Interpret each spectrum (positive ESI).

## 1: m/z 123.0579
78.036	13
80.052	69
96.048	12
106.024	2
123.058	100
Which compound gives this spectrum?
Precursor loses HCN to 96.048, HNCO to 80.052, CH3NO to 78.036. RT = 132 s

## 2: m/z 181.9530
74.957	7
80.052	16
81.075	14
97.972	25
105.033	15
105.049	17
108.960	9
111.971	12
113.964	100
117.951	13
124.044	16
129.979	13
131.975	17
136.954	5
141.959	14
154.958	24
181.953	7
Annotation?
Reads as inorganic or metal-containing ion. This scan alone may not settle the call. RT = 133 s

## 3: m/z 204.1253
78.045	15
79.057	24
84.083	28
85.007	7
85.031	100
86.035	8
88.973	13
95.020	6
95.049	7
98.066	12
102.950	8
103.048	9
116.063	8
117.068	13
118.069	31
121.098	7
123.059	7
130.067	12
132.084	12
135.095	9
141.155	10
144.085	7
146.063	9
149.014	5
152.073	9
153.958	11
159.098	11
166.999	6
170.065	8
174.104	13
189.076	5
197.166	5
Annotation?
Composition C9H18NO4+; not identified further. This scan alone may not settle the call. Much of the strong signal is not assigned to this ion. RT = 135 s

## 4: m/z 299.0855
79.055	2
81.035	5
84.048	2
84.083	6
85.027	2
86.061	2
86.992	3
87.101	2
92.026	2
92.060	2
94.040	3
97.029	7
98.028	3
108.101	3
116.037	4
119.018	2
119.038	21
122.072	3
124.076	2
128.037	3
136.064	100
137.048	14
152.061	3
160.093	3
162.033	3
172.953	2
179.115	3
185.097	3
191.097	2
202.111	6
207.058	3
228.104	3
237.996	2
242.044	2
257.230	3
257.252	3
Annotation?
Candidate ion formulas, none certain: C16H15N2O2S+ (75% of fragment height). The first would be C16H14N2O2S as [M+H]+. If C16H15N2O2S+: peaks explained: 97.029 C5H5O2+, 81.035 C5H5O+. RT = 137 s

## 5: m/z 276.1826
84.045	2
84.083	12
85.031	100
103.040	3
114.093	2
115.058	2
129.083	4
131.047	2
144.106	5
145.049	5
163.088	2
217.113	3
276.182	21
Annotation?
Composition C13H26NO5+; not identified further. This scan alone may not settle the call. Much of the strong signal is not assigned to this ion. RT = 137 s

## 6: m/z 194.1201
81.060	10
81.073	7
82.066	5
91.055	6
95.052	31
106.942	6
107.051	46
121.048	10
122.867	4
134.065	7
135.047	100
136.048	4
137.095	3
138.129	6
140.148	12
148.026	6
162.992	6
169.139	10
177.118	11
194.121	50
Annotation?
Precursor loses C3H9N to 135.047. Low-mass fragments fit 138.129 C9H16N+, 91.055 C7H7+, 82.066 C5H8N+. RT = 138 s

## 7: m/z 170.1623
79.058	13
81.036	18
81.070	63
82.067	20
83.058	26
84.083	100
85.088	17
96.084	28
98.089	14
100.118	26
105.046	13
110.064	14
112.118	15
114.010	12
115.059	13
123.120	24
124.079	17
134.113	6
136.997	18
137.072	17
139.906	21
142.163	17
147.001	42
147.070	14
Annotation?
No confident match or formula. RT = 138 s

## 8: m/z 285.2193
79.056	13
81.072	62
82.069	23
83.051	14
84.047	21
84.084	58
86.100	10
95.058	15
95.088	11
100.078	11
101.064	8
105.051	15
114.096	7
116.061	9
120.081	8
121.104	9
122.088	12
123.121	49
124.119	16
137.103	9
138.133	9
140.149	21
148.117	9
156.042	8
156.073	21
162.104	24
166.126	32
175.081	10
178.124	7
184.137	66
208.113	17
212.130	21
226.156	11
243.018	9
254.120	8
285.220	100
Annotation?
Low-mass fragments fit 83.051 C5H7O+, 79.056 C6H7+. RT = 140 s

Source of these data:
Organism or sample type: Mus musculus
Acquired on: maXis
Preparation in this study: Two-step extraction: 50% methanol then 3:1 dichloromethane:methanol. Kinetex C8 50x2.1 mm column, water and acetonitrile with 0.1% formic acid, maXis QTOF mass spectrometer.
Health: uninfected control
Material: heart tissue
Dataset: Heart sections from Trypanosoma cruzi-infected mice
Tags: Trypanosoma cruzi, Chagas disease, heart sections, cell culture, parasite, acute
